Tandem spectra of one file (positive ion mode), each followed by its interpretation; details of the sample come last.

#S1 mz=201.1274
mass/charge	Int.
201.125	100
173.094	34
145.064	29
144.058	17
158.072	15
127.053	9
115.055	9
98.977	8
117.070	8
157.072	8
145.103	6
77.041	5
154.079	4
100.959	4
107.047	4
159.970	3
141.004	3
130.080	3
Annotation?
Precursor loses C4H8 to 145.064. Small ions: 127.053 C10H7+, 117.070 C9H9+, 115.055 C9H7+. It comes off at 0.7 min.

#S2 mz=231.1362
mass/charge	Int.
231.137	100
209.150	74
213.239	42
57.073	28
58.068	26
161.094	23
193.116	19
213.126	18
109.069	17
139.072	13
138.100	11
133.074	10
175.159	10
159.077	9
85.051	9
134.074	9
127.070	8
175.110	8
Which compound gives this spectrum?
Precursor loses H2O to 213.126. Best ion formula, uncertain: C15H19O2+. The call may need more than this one scan. It comes off at 0.8 min.

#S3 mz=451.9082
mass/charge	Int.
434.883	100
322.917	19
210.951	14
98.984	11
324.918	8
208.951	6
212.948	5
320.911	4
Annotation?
Reads as inorganic or metal-containing ion. (p = 0.80). It comes off at 0.9 min.

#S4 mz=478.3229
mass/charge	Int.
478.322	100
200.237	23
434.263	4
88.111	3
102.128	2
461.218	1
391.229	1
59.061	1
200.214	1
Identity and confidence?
Small ions: 102.128 C6H16N+, 88.111 C5H14N+. It comes off at 1.1 min.

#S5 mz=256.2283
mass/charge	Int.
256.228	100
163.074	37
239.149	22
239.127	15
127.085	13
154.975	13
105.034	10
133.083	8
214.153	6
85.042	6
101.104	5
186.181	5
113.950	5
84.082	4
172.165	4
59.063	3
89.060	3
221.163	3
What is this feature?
Best ion formula, uncertain: C15H30NO2+. A better scan would help confirm this. It comes off at 1.6 min.

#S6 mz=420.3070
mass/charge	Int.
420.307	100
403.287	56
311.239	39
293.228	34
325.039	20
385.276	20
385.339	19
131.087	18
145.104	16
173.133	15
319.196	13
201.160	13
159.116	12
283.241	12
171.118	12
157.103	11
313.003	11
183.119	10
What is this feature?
Small ions: 173.133 C13H17+, 159.116 C12H15+. It comes off at 2.0 min.

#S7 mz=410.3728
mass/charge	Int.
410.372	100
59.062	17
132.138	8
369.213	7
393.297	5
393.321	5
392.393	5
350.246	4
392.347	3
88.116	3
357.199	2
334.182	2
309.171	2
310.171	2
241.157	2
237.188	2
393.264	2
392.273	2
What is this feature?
Small ions: 132.138 C7H18NO+. It comes off at 2.2 min.

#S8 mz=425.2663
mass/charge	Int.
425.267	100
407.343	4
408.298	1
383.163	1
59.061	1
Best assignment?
Best ion formula, uncertain: C25H38NaO4+. This ion alone may not settle the call. It comes off at 2.2 min.

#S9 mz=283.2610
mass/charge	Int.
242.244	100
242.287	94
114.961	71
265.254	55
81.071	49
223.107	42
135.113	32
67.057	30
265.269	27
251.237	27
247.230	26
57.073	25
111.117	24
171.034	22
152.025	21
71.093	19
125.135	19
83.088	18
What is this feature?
Ion formula C18H35O2+; adduct and structure open. A better scan would help confirm this. It comes off at 2.3 min.

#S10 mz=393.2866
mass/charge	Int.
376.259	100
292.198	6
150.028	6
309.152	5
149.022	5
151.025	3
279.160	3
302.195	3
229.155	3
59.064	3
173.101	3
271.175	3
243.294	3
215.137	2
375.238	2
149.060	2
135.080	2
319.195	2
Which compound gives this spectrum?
Precursor loses NH3 to 376.259. Formula candidates: C21H37N4O3+, score 0.86. Top candidate: [M+H]+ of C21H36N4O3. It comes off at 2.3 min.

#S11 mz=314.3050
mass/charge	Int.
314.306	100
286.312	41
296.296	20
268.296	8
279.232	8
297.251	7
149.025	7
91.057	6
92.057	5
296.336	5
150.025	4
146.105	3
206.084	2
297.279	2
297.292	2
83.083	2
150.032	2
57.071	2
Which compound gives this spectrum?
Ion formula C19H40NO2+; adduct and structure open. A better scan would help confirm this. It comes off at 2.8 min.

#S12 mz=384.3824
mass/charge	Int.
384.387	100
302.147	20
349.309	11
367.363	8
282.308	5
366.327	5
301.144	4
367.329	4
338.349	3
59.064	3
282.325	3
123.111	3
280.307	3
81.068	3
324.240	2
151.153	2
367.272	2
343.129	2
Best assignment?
Best ion formula, uncertain: C24H50NO2+. A better scan would help confirm this. It comes off at 2.9 min.

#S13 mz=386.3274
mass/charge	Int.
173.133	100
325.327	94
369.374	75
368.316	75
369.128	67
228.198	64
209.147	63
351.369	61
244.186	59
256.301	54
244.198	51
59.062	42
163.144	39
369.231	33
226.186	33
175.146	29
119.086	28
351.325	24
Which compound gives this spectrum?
Precursor loses H2O to 368.316. Best ion formula, uncertain: C22H44NO4+. It comes off at 3.0 min.

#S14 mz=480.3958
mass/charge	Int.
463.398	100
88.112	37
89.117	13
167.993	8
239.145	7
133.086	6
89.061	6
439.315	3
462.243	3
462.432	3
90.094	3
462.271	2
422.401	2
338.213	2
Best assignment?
Small ions: 89.061 C4H9O2+, 88.112 C5H14N+. It comes off at 3.5 min.

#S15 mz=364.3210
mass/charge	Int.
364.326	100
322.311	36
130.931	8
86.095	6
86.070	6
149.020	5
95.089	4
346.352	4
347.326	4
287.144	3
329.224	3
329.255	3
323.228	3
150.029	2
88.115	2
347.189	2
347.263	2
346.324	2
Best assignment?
Precursor loses C2H2O to 322.311. Small ions: 150.029 C6H4N3O2+, 86.095 C5H12N+, 86.070 C3H8N3+. It comes off at 4.3 min.

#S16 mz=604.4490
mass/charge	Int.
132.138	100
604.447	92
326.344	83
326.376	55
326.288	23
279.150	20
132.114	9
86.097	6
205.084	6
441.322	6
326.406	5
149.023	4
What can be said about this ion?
Small ions: 132.138 C7H18NO+, 86.097 C5H12N+. It comes off at 4.7 min.

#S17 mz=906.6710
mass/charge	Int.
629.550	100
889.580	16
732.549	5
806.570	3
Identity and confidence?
Best ion formula, uncertain: C51H93N3O8P+. This ion alone may not settle the call. (p = 0.51). It comes off at 6.1 min.

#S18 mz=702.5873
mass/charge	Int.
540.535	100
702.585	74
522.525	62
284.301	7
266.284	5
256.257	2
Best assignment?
Precursor loses C6H10O5 to 540.535, C6H12O6 to 522.525. Likely the lipid HexCer 34:0;O2 (C40H79NO8, [M+H]+). (p = 0.75). It comes off at 6.4 min.

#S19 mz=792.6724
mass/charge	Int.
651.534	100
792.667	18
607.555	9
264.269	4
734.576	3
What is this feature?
Best ion formula, uncertain: C48H90NO7+. Much of the strong signal is not assigned to this ion. It comes off at 6.8 min.

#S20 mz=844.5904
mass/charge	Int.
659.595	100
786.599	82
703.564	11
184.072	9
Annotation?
Best ion formula, uncertain: C49H83NO8P+. (p = 0.82). It comes off at 6.9 min.

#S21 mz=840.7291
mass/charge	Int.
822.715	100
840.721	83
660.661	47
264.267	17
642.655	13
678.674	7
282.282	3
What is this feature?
Precursor loses H2O to 822.715, C6H12O6 to 660.661. It comes off at 8.8 min.

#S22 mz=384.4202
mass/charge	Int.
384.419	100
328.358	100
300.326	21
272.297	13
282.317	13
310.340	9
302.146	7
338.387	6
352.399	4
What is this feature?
Precursor loses C4H8 to 328.358. Ion formula C25H54NO+; adduct and structure open. A better scan would help confirm this. (p = 0.92). It comes off at 8.8 min.

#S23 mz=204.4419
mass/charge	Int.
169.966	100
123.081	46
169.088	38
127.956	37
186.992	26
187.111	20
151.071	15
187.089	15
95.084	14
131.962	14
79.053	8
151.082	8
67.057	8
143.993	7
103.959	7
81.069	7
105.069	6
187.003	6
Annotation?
Unassigned. It comes off at 9.2 min.

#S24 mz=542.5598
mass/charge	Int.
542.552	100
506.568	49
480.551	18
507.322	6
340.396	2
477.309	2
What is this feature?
Reads as inorganic or metal-containing ion. (p = 0.65). It comes off at 9.5 min.

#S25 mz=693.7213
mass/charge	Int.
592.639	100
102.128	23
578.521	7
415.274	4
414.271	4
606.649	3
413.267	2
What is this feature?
Small ions: 102.128 C6H16N+. Formula candidates: C45H93N2O2+, score 0.23. It comes off at 9.6 min.

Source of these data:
Source: Mus musculus
Treatment: high-fat diet plus streptozotocin
Strain: C57BL/6
Time: 16 weeks of age
Material: dorsal root ganglia
Data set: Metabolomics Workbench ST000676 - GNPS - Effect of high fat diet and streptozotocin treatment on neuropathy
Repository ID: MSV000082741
